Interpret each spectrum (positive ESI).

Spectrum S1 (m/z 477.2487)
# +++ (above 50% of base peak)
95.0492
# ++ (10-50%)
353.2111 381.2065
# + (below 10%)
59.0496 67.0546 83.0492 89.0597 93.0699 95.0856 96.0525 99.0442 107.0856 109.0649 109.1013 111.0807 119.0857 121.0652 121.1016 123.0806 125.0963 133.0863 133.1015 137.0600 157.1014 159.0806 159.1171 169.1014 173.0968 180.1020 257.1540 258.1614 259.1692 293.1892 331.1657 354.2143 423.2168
Likely formula C26H36O8 ([M+H]+, ion C26H37O8+). (p = 0.88). Eluted at 3.6 min.
Fragment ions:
m/z 423.2168 C26H31O5+
m/z 381.2065 C24H29O4+
m/z 353.2111 C23H29O3+
m/z 259.1692 C17H23O2+
m/z 257.1540 C17H21O2+
m/z 173.0968 C12H13O+
m/z 169.1014 C13H13+
m/z 159.1171 C12H15+
m/z 159.0806 C11H11O+
m/z 157.1014 C12H13+
m/z 137.0600 C8H9O2+
m/z 133.1015 C10H13+
m/z 133.0863 C6H13O3+
m/z 125.0963 C8H13O+
m/z 123.0806 C8H11O+
m/z 121.1016 C9H13+
m/z 121.0652 C8H9O+
m/z 119.0857 C9H11+
m/z 111.0807 C7H11O+
m/z 109.1013 C8H13+
m/z 109.0649 C7H9O+
m/z 107.0856 C8H11+
m/z 99.0442 C5H7O2+
m/z 95.0856 C7H11+
m/z 95.0492 C6H7O+
m/z 93.0699 C7H9+
m/z 89.0597 C4H9O2+
m/z 83.0492 C5H7O+
m/z 67.0546 C5H7+
m/z 59.0496 C3H7O+

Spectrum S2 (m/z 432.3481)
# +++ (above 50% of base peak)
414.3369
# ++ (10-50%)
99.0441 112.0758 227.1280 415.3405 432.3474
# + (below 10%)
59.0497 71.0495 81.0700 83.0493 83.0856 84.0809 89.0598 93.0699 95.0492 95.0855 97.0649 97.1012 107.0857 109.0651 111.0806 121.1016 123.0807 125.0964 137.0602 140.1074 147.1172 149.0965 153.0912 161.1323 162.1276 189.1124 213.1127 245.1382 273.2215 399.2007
Best ion formula, uncertain: C27H46NO3+. (p = 0.67). Eluted at 3.7 min.
Fragment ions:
m/z 432.3474 C27H46NO3+ precursor
m/z 414.3369 C27H44NO2+
m/z 273.2215 C19H29O+
m/z 162.1276 C11H16N+
m/z 161.1323 C12H17+
m/z 153.0912 C9H13O2+
m/z 149.0965 C10H13O+
m/z 147.1172 C11H15+
m/z 140.1074 C8H14NO+
m/z 137.0602 C8H9O2+
m/z 125.0964 C8H13O+
m/z 123.0807 C8H11O+
m/z 121.1016 C9H13+
m/z 112.0758 C6H10NO+
m/z 111.0806 C7H11O+
m/z 109.0651 C7H9O+
m/z 107.0857 C8H11+
m/z 99.0441 C5H7O2+
m/z 97.1012 C7H13+
m/z 97.0649 C6H9O+
m/z 95.0855 C7H11+
m/z 95.0492 C6H7O+
m/z 93.0699 C7H9+
m/z 84.0809 C5H10N+
m/z 83.0856 C6H11+
m/z 83.0493 C5H7O+
m/z 81.0700 C6H9+
m/z 71.0495 C4H7O+
m/z 59.0497 C3H7O+

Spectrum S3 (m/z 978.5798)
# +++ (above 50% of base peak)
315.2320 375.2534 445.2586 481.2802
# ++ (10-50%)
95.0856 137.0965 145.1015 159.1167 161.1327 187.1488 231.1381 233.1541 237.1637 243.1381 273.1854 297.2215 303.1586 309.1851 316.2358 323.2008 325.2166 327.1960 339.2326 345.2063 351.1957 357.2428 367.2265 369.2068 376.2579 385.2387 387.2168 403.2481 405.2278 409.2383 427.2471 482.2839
By mass alone: 161.1327 C12H17+, 159.1167 C12H15+, 145.1015 C11H13+, 137.0965 C9H13O+, 95.0856 C7H11+. No confident formula. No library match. Eluted at 3.5 min.

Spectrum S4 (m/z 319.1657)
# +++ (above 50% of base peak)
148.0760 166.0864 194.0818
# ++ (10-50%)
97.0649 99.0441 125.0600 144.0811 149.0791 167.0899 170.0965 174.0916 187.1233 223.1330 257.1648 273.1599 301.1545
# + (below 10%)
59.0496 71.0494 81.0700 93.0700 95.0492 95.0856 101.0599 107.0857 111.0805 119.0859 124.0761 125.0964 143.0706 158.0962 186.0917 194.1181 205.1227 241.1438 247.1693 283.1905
Likely formula C17H22N2O4 ([M+H]+, ion C17H23N2O4+). A better scan would help confirm this. (p = 0.77). Eluted at 3.2 min.
Fragment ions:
m/z 301.1545 C17H21N2O3+
m/z 273.1599 C16H21N2O2+
m/z 257.1648 C16H21N2O+
m/z 247.1693 C16H23O2+
m/z 241.1438 C13H21O4+
m/z 223.1330 C13H19O3+
m/z 205.1227 C13H17O2+
m/z 194.1181 C11H16NO2+
m/z 194.0818 C10H12NO3+
m/z 187.1233 C12H15N2+
m/z 186.0917 C12H12NO+
m/z 174.0916 C11H12NO+
m/z 170.0965 C12H12N+
m/z 166.0864 C9H12NO2+
m/z 158.0962 C11H12N+
m/z 148.0760 C9H10NO+
m/z 144.0811 C10H10N+
m/z 143.0706 C7H11O3+
m/z 125.0964 C8H13O+
m/z 125.0600 C7H9O2+
m/z 124.0761 C7H10NO+
m/z 119.0859 C9H11+
m/z 111.0805 C7H11O+
m/z 107.0857 C8H11+
m/z 101.0599 C5H9O2+
m/z 99.0441 C5H7O2+
m/z 97.0649 C6H9O+
m/z 95.0856 C7H11+
m/z 95.0492 C6H7O+
m/z 93.0700 C7H9+
m/z 81.0700 C6H9+
m/z 71.0494 C4H7O+
m/z 59.0496 C3H7O+

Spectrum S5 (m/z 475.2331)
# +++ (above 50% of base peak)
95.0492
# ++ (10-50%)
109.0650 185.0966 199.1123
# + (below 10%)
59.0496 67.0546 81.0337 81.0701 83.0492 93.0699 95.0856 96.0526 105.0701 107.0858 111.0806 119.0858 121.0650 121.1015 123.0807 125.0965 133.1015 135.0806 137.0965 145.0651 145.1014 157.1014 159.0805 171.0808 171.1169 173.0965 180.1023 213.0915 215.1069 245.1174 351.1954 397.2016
Likely formula C26H34O8 ([M+H]+, ion C26H35O8+). (p = 0.82). Eluted at 3.7 min.
Fragment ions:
m/z 397.2016 C24H29O5+
m/z 351.1954 C23H27O3+
m/z 245.1174 C15H17O3+
m/z 215.1069 C14H15O2+
m/z 213.0915 C14H13O2+
m/z 199.1123 C14H15O+
m/z 185.0966 C13H13O+
m/z 173.0965 C12H13O+
m/z 171.1169 C13H15+
m/z 171.0808 C12H11O+
m/z 159.0805 C11H11O+
m/z 157.1014 C12H13+
m/z 145.1014 C11H13+
m/z 145.0651 C10H9O+
m/z 137.0965 C9H13O+
m/z 135.0806 C9H11O+
m/z 133.1015 C10H13+
m/z 125.0965 C8H13O+
m/z 123.0807 C8H11O+
m/z 121.1015 C9H13+
m/z 121.0650 C8H9O+
m/z 119.0858 C9H11+
m/z 111.0806 C7H11O+
m/z 109.0650 C7H9O+
m/z 107.0858 C8H11+
m/z 105.0701 C8H9+
m/z 95.0856 C7H11+
m/z 95.0492 C6H7O+
m/z 93.0699 C7H9+
m/z 83.0492 C5H7O+
m/z 81.0701 C6H9+
m/z 81.0337 C5H5O+
m/z 67.0546 C5H7+
m/z 59.0496 C3H7O+

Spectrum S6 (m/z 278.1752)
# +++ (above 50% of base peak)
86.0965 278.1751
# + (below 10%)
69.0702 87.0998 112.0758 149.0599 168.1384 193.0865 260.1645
Likely O=C(CCCCc1ccc(O)c(O)c1)N1CCCCC1 (C16H23NO3, [M+H]+). (p = 0.80). Eluted at 3.6 min.
Fragment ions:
m/z 278.1751 C16H24NO3+ precursor
m/z 168.1384 C10H18NO+ from *CCCCC(=O)N1CCCCC1
m/z 149.0599 C9H9O2+
m/z 112.0758 C6H10NO+ from *C(=O)N1CCCCC1
m/z 86.0965 C5H12N+ from *N1CCCCC1
Structure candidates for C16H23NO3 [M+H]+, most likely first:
0.80 O=C(CCCCc1ccc(O)c(O)c1)N1CCCCC1
0.20 something else

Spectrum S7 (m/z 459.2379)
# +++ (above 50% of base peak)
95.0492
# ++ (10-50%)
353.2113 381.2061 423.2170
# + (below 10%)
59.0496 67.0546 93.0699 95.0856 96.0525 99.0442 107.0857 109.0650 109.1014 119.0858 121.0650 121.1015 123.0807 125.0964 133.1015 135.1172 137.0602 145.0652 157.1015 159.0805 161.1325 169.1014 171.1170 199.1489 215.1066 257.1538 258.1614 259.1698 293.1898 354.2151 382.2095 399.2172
Likely formula C26H34O7 ([M+H]+, ion C26H35O7+). (p = 0.82). Eluted at 3.6 min.
Fragment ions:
m/z 423.2170 C26H31O5+
m/z 399.2172 C24H31O5+
m/z 381.2061 C24H29O4+
m/z 353.2113 C23H29O3+
m/z 293.1898 C21H25O+
m/z 259.1698 C17H23O2+
m/z 257.1538 C17H21O2+
m/z 171.1170 C13H15+
m/z 169.1014 C13H13+
m/z 161.1325 C12H17+
m/z 159.0805 C11H11O+
m/z 157.1015 C12H13+
m/z 137.0602 C8H9O2+
m/z 135.1172 C10H15+
m/z 133.1015 C10H13+
m/z 125.0964 C8H13O+
m/z 123.0807 C8H11O+
m/z 121.1015 C9H13+
m/z 121.0650 C8H9O+
m/z 119.0858 C9H11+
m/z 109.1014 C8H13+
m/z 109.0650 C7H9O+
m/z 107.0857 C8H11+
m/z 99.0442 C5H7O2+
m/z 95.0856 C7H11+
m/z 95.0492 C6H7O+
m/z 93.0699 C7H9+
m/z 67.0546 C5H7+
m/z 59.0496 C3H7O+

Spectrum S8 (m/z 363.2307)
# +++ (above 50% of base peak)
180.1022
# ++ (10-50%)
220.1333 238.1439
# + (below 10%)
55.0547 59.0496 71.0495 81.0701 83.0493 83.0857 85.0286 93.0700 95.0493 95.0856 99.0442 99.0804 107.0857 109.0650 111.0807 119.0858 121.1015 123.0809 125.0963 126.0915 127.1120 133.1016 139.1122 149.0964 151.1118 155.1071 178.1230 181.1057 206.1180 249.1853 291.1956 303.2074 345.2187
By mass alone: 155.1071 C9H15O2+, 126.0915 C7H12NO+, 125.0963 C8H13O+, 123.0809 C8H11O+, 109.0650 C7H9O+, 107.0857 C8H11+, 95.0856 C7H11+, 85.0286 C4H5O2+, 83.0857 C6H11+, 59.0496 C3H7O+, 55.0547 C4H7+. No confident formula. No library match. Eluted at 3.6 min.

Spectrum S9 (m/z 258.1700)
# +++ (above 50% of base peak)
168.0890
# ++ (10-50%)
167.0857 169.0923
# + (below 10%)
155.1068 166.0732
Ion formula C13H24NO4+; adduct and structure open. A better scan would help confirm this. Much of the strong signal is not assigned to this ion. Eluted at 3.4 min.

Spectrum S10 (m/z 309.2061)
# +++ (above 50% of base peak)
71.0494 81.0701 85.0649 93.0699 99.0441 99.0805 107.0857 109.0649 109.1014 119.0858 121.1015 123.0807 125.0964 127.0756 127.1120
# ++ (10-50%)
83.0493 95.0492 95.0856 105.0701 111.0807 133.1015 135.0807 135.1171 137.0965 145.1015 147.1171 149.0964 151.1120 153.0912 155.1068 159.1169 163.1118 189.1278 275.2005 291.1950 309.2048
Precursor loses H2O to 291.1950. By mass alone: 163.1118 C11H15O+, 159.1169 C12H15+, 155.1068 C9H15O2+, 151.1120 C10H15O+, 149.0964 C10H13O+, 147.1171 C11H15+, 145.1015 C11H13+, 137.0965 C9H13O+, 135.1171 C10H15+, 135.0807 C9H11O+, 133.1015 C10H13+, 127.1120 C8H15O+, 127.0756 C7H11O2+, 125.0964 C8H13O+, 123.0807 C8H11O+, 121.1015 C9H13+, 119.0858 C9H11+, 111.0807 C7H11O+, 109.1014 C8H13+, 109.0649 C7H9O+, 107.0857 C8H11+, 105.0701 C8H9+, 99.0805 C6H11O+, 99.0441 C5H7O2+, 95.0856 C7H11+, 95.0492 C6H7O+, 93.0699 C7H9+, 85.0649 C5H9O+, 83.0493 C5H7O+, 81.0701 C6H9+, 71.0494 C4H7O+. No confident formula. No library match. Eluted at 3.3 min.

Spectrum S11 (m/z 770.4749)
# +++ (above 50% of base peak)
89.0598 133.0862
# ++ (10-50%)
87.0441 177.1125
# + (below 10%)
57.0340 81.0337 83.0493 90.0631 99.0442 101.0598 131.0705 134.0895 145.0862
Likely formula C33H68O18 ([M+NH4]+, ion C33H72NO18+). (p = 0.90). Eluted at 2.8 min.
Fragment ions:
m/z 177.1125 C8H17O4+
m/z 145.0862 C7H13O3+
m/z 133.0862 C6H13O3+
m/z 101.0598 C5H9O2+
m/z 89.0598 C4H9O2+
m/z 87.0441 C4H7O2+
Structure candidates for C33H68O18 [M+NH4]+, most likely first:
0.13 OCCOCCOCCOCCOCCOCC(COCCOCCOCCOCCOCCO)OCCOCCOCCOCCOCCO
0.87 something else

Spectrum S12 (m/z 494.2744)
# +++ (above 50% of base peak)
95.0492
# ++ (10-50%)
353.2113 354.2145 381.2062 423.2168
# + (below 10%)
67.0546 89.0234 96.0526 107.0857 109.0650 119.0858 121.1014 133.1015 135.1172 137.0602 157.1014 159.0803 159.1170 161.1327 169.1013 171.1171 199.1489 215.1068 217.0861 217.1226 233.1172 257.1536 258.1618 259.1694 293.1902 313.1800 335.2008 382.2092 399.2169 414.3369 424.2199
Likely formula C26H36O8 ([M+NH4]+, ion C26H40NO8+). A better scan would help confirm this. (p = 0.76). Eluted at 3.6 min.
Fragment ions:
m/z 423.2168 C26H31O5+
m/z 399.2169 C24H31O5+
m/z 381.2062 C24H29O4+
m/z 353.2113 C23H29O3+
m/z 335.2008 C23H27O2+
m/z 313.1800 C20H25O3+
m/z 259.1694 C17H23O2+
m/z 257.1536 C17H21O2+
m/z 217.1226 C14H17O2+
m/z 169.1013 C13H13+
m/z 157.1014 C12H13+
m/z 133.1015 C10H13+
m/z 119.0858 C9H11+
m/z 95.0492 C6H7O+
m/z 67.0546 C5H7+

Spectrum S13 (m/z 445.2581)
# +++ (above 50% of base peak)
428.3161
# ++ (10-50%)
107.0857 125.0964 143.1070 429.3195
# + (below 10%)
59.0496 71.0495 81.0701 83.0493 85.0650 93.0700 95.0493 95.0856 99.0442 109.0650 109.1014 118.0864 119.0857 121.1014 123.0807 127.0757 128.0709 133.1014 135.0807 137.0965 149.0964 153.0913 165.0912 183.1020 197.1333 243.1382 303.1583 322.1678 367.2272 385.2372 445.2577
Best ion formula, uncertain: C26H37O6+. Much of the strong signal is not assigned to this ion. Eluted at 3.5 min.

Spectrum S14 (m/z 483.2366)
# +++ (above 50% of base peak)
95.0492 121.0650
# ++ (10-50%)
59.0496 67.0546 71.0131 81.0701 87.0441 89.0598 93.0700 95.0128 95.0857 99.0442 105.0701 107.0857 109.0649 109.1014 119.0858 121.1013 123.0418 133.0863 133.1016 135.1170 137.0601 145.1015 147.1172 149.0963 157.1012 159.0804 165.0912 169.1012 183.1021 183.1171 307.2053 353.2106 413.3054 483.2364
Likely formula C26H36O7 ([M+Na]+, ion C26H36NaO7+). This ion alone may not settle the call. (p = 0.74). Eluted at 3.9 min.
Fragment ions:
m/z 483.2364 C26H36NaO7+ precursor
m/z 307.2053 C22H27O+
m/z 183.1171 C14H15+
m/z 183.1021 C10H15O3+
m/z 169.1012 C13H13+
m/z 165.0912 C10H13O2+
m/z 159.0804 C11H11O+
m/z 157.1012 C12H13+
m/z 149.0963 C10H13O+
m/z 147.1172 C11H15+
m/z 145.1015 C11H13+
m/z 137.0601 C8H9O2+
m/z 135.1170 C10H15+
m/z 133.1016 C10H13+
m/z 123.0418 C5H8NaO2+
m/z 121.1013 C9H13+
m/z 121.0650 C8H9O+
m/z 119.0858 C9H11+
m/z 109.1014 C8H13+
m/z 109.0649 C7H9O+
m/z 107.0857 C8H11+
m/z 105.0701 C8H9+
m/z 99.0442 C5H7O2+
m/z 95.0857 C7H11+
m/z 95.0492 C6H7O+
m/z 95.0128 C5H3O2+
m/z 93.0700 C7H9+
m/z 87.0441 C4H7O2+
m/z 81.0701 C6H9+
m/z 71.0131 C3H3O2+
m/z 67.0546 C5H7+
m/z 59.0496 C3H7O+

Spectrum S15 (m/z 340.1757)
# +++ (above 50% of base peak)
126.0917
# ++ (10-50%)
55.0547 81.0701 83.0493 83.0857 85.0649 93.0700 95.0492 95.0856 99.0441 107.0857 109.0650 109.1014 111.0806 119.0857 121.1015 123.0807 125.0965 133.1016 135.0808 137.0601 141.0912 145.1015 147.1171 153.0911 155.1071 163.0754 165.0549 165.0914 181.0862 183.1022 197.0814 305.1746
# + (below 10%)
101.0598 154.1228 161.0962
Best ion formula, uncertain: C17H26NO6+. A better scan would help confirm this. (p = 0.81). Eluted at 3.4 min.
Fragment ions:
m/z 197.0814 C10H13O4+
m/z 183.1022 C10H15O3+
m/z 181.0862 C10H13O3+
m/z 165.0914 C10H13O2+
m/z 165.0549 C9H9O3+
m/z 163.0754 C10H11O2+
m/z 161.0962 C11H13O+
m/z 155.1071 C9H15O2+
m/z 154.1228 C9H16NO+
m/z 153.0911 C9H13O2+
m/z 147.1171 C11H15+
m/z 145.1015 C11H13+
m/z 141.0912 C8H13O2+
m/z 137.0601 C8H9O2+
m/z 135.0808 C9H11O+
m/z 133.1016 C10H13+
m/z 126.0917 C7H12NO+
m/z 125.0965 C8H13O+
m/z 123.0807 C8H11O+
m/z 121.1015 C9H13+
m/z 119.0857 C9H11+
m/z 111.0806 C7H11O+
m/z 109.1014 C8H13+
m/z 109.0650 C7H9O+
m/z 107.0857 C8H11+
m/z 101.0598 C5H9O2+
m/z 99.0441 C5H7O2+
m/z 95.0856 C7H11+
m/z 95.0492 C6H7O+
m/z 93.0700 C7H9+
m/z 85.0649 C5H9O+
m/z 83.0857 C6H11+
m/z 83.0493 C5H7O+
m/z 81.0701 C6H9+
m/z 55.0547 C4H7+

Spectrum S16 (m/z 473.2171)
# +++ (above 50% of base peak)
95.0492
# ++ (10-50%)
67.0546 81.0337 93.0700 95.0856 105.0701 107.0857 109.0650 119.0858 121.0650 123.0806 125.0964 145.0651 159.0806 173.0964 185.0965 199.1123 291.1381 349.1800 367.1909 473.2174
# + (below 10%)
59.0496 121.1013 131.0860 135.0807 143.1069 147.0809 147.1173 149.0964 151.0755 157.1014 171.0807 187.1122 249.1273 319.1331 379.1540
Likely formula C26H32O8 ([M+H]+, ion C26H33O8+). (p = 0.84). Eluted at 3.8 min.
Fragment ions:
m/z 473.2174 C26H33O8+ precursor
m/z 379.1540 C23H23O5+
m/z 367.1909 C23H27O4+
m/z 349.1800 C23H25O3+
m/z 291.1381 C20H19O2+
m/z 249.1273 C18H17O+
m/z 199.1123 C14H15O+
m/z 187.1122 C13H15O+
m/z 185.0965 C13H13O+
m/z 173.0964 C12H13O+
m/z 171.0807 C12H11O+
m/z 159.0806 C11H11O+
m/z 157.1014 C12H13+
m/z 151.0755 C9H11O2+
m/z 149.0964 C10H13O+
m/z 147.1173 C11H15+
m/z 147.0809 C10H11O+
m/z 145.0651 C10H9O+
m/z 143.1069 C8H15O2+
m/z 135.0807 C9H11O+
m/z 131.0860 C10H11+
m/z 125.0964 C8H13O+
m/z 123.0806 C8H11O+
m/z 121.1013 C9H13+
m/z 121.0650 C8H9O+
m/z 119.0858 C9H11+
m/z 109.0650 C7H9O+
m/z 107.0857 C8H11+
m/z 105.0701 C8H9+
m/z 95.0856 C7H11+
m/z 95.0492 C6H7O+
m/z 93.0700 C7H9+
m/z 81.0337 C5H5O+
m/z 67.0546 C5H7+
m/z 59.0496 C3H7O+
Structure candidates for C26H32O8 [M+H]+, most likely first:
0.26 deoxylimonoic acid, CC1=C2CC(=O)OC(c3ccoc3)C2(C)CCC1C12COC(=O)CC1OC(C)(C)C2CC(=O)O
0.06 C=C1C2CCC3(C)C(c4ccoc4)OC(=O)CC13OC1CC(=O)OC(C)(C)C(C(=O)OC)C12C
0.04 CC1(C)OC2CC(=O)OCC23C1CC(=O)C1(C)C3CCC2(C)C(c3ccoc3)OC(=O)CC21O
0.04 C=C1C2CCC3(C)C(c4ccoc4)OC(=O)CC13OC1CC(=O)C(C)(C)C(C(O)C(=O)O)C12C
0.60 something else

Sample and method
Species: Homo sapiens
Acquired on: Q Exactive
Study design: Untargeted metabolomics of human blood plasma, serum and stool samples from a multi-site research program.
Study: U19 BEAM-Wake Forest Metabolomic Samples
Tags: Serum, Plasma, Fecal
